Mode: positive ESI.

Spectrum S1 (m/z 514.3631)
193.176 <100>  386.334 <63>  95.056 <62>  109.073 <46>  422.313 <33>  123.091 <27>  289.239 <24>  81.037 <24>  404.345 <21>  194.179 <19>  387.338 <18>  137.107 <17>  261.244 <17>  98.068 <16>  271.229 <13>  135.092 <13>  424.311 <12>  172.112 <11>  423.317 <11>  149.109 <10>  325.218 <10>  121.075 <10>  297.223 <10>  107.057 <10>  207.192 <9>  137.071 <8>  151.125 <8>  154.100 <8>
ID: Fragments with one fitting formula: 172.112 C12H14N+, 137.107 C8H13N2+, 137.071 C7H9N2O+, 135.092 C8H11N2+. No confident formula. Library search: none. Retention time: 298 s.

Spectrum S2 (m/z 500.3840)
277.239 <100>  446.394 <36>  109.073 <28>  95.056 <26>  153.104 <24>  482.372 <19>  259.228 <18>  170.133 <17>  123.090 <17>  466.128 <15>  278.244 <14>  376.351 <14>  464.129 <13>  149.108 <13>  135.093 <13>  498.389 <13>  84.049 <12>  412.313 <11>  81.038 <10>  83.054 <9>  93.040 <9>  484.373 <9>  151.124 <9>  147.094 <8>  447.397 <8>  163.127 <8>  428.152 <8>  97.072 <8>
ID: Losses from the precursor: H2O to 482.372. No confident formula. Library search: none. Retention time: 316 s.

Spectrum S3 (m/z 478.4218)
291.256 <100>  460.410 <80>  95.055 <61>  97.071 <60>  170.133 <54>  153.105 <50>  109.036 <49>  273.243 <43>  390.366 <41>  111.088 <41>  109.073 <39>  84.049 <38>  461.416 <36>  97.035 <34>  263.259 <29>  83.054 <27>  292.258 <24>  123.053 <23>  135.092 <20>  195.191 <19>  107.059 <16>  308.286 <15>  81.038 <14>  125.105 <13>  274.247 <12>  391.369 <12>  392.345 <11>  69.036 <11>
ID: Losses from the precursor: H2O to 460.410. Fragments with one fitting formula: 135.092 C8H11N2+. No confident formula. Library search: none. Retention time: 341 s.

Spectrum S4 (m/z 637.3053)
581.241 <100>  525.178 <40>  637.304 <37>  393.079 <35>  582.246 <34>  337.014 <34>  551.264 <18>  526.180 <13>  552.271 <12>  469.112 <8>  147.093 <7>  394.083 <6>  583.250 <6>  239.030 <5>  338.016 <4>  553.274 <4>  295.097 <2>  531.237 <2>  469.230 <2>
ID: Losses from the precursor: C4H8 to 581.241. No confident formula. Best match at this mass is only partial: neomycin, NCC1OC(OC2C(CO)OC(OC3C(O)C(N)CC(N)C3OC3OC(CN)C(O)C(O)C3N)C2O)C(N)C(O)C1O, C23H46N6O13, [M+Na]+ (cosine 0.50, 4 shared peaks). Retention time: 284 s.

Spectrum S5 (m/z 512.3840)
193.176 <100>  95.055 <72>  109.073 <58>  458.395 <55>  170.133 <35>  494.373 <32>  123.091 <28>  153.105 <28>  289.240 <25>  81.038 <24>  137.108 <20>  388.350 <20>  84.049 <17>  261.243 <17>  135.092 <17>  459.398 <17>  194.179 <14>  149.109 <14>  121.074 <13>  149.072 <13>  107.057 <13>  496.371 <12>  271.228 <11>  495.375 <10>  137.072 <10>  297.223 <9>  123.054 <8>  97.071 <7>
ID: Losses from the precursor: H2O to 494.373. Fragments with one fitting formula: 137.108 C8H13N2+, 137.072 C7H9N2O+, 135.092 C8H11N2+. No confident formula. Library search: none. Retention time: 308 s.

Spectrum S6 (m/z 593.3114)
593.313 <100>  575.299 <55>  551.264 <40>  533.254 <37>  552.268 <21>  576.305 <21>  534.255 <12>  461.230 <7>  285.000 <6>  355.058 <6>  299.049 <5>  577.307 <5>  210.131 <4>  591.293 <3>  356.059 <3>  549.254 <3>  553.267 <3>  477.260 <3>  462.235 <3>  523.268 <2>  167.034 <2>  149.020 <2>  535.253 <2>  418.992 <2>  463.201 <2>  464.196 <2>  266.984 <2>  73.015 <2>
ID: Losses from the precursor: H2O to 575.299, C3H6 to 551.264. Ranked ion formulas (unconfirmed): C27H49N2O10S+ (score 0.47, explains 62%). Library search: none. Retention time: 336 s.

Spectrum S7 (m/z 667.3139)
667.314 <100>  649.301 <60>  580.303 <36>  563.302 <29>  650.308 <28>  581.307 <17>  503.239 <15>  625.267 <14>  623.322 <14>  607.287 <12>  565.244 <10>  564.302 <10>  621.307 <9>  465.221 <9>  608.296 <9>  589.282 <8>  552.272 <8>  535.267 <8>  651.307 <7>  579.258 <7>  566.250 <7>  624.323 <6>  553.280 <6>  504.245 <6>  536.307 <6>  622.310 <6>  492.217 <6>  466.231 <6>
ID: Ion formula probably C38H43N4O7+. Retention time: 334 s.
Annotated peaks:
  465.221 = C35H29O+
  492.217 = C32H30NO4+
  535.267 = C30H37N3O6+•
  552.272 = C30H38N3O7+
  553.280 = C33H37N4O4+
  565.244 = C33H33N4O5+
  579.258 = C34H35N4O5+
  589.282 = C36H37N4O4+
  621.307 = C37H41N4O5+
  623.322 = C37H43N4O5+
  625.267 = C35H37N4O7+
  649.301 = C38H41N4O6+
  650.308 = C38H42N4O6+•
  667.314 = precursor

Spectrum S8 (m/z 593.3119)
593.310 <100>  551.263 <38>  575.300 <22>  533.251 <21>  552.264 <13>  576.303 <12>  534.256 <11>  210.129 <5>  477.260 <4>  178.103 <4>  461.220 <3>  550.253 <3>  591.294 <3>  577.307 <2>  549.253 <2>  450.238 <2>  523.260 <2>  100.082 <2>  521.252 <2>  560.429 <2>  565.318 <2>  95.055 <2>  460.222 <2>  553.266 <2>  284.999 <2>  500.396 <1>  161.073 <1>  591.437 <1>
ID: Losses from the precursor: H2O to 575.300, C3H6 to 551.263. Ranked ion formulas (unconfirmed): C27H49N2O10S+ (score 0.32, explains 63%). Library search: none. Retention time: 331 s.

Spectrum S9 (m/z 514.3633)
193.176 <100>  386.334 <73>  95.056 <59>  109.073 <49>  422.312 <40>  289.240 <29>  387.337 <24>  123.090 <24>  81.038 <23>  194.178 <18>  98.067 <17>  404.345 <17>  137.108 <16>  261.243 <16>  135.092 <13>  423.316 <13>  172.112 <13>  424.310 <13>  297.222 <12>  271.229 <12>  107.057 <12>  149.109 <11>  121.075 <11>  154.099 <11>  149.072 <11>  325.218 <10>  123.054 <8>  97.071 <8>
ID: Fragments with one fitting formula: 172.112 C12H14N+, 135.092 C8H11N2+. No confident formula. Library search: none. Retention time: 297 s.

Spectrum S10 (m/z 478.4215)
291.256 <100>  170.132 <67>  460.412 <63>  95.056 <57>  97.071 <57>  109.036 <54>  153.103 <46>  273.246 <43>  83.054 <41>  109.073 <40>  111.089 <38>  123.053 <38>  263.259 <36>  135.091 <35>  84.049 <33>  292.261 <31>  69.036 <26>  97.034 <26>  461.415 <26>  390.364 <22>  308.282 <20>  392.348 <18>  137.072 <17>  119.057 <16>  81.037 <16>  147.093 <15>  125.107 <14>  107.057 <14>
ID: Fragments with one fitting formula: 135.091 C8H11N2+, 125.107 C7H13N2+. No confident formula. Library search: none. Retention time: 342 s.

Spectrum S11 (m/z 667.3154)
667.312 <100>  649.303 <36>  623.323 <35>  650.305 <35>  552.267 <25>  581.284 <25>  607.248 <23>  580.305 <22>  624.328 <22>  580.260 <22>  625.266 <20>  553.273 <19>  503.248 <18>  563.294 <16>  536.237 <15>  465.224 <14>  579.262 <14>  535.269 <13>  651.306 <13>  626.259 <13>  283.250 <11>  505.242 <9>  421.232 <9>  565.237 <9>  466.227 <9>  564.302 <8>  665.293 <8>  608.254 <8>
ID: Ion formula probably C38H43N4O7+. A better scan would help confirm this. Retention time: 333 s.

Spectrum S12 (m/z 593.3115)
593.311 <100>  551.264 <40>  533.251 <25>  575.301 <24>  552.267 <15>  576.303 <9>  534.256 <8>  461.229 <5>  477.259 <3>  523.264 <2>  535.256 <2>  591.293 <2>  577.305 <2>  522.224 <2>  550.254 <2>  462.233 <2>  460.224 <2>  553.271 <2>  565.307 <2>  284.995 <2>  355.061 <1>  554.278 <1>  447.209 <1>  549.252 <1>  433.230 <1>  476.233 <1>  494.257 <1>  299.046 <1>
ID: Losses from the precursor: H2O to 575.301, C3H6 to 551.264. Ranked ion formulas (unconfirmed): C27H49N2O10S+ (score 0.48, explains 62%). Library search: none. Retention time: 332 s.

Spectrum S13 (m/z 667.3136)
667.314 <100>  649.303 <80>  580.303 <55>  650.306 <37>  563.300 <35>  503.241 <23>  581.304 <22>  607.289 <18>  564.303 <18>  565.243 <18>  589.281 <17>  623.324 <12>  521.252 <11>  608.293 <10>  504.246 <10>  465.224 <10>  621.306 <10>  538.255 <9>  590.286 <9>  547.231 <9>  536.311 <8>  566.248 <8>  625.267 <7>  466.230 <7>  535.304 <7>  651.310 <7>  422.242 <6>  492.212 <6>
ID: Ion formula probably C38H43N4O7+. Retention time: 339 s.

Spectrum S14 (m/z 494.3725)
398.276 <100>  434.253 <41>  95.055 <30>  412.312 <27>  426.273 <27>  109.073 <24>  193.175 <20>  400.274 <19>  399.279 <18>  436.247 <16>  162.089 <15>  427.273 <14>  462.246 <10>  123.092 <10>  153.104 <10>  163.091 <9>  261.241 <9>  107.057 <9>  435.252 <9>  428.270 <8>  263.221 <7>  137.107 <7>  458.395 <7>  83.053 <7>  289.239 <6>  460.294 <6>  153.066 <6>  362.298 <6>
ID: Fragments with one fitting formula: 153.066 C7H9N2O2+, 137.107 C8H13N2+, 123.092 C7H11N2+. No confident formula. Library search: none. Retention time: 315 s.

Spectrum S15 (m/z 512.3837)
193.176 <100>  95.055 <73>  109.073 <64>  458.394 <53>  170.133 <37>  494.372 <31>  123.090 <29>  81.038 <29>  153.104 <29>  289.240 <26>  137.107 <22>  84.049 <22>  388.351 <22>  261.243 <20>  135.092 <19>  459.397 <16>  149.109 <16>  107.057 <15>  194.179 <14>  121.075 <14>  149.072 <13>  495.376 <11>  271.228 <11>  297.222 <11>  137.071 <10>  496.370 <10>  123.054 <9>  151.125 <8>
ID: Losses from the precursor: H2O to 494.372. Fragments with one fitting formula: 137.107 C8H13N2+, 137.071 C7H9N2O+, 135.092 C8H11N2+. No confident formula. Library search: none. Retention time: 312 s.

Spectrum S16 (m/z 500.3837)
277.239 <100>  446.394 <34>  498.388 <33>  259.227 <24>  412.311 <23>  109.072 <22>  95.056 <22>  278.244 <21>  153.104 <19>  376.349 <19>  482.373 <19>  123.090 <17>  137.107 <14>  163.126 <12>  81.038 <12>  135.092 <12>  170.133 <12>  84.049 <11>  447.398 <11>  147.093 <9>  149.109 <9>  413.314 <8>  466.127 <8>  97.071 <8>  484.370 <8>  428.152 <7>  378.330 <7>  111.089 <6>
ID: Losses from the precursor: H2O to 482.373. Fragments with one fitting formula: 137.107 C8H13N2+, 135.092 C8H11N2+. No confident formula. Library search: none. Retention time: 314 s.

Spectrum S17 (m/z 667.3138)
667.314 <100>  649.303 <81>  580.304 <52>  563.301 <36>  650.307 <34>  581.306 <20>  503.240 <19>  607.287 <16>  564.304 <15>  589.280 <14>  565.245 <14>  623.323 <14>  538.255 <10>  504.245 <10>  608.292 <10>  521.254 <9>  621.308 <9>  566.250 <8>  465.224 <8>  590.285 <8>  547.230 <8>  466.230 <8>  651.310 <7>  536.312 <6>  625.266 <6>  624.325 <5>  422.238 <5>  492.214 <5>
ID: Ion formula probably C38H43N4O7+. Retention time: 337 s.
Annotated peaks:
  503.240 = C29H33N3O5+•
  504.245 = C36H30N3+
  538.255 = C29H36N3O7+
  565.245 = C33H33N4O5+
  566.250 = C33H34N4O5+•
  589.280 = C36H37N4O4+
  590.285 = C33H40N3O7+
  621.308 = C37H41N4O5+
  623.323 = C37H43N4O5+
  625.266 = C35H37N4O7+
  649.303 = C38H41N4O6+
  667.314 = precursor

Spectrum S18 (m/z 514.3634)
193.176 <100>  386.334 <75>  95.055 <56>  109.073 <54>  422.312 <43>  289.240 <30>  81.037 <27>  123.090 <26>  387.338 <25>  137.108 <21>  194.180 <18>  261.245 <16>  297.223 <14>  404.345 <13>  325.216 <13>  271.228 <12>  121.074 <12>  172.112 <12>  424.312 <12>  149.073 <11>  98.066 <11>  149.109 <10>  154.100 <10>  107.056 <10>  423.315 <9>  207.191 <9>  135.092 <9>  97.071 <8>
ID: Fragments with one fitting formula: 172.112 C12H14N+, 137.108 C8H13N2+, 135.092 C8H11N2+. No confident formula. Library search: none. Retention time: 300 s.

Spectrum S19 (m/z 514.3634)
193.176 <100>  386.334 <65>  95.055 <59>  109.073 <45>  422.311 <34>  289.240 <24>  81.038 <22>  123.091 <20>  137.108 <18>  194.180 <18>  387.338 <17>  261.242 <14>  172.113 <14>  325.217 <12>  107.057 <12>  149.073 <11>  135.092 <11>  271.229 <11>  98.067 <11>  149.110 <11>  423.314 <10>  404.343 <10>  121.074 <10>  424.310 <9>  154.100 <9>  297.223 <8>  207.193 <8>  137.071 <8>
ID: Fragments with one fitting formula: 172.113 C12H14N+, 137.108 C8H13N2+, 137.071 C7H9N2O+, 135.092 C8H11N2+. No confident formula. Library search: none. Retention time: 302 s.

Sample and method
Species: Moorena bouillonii
MS platform: impact HD
Material: cyanobacterial biomass
Shrimp association: shrimp
Latitude and longitude as deposited: 13.45 N, 144.66 E
Setting: Guam
Extract: dichloromethane-methanol (2:1)
Title: Moorena bouillonii extracts
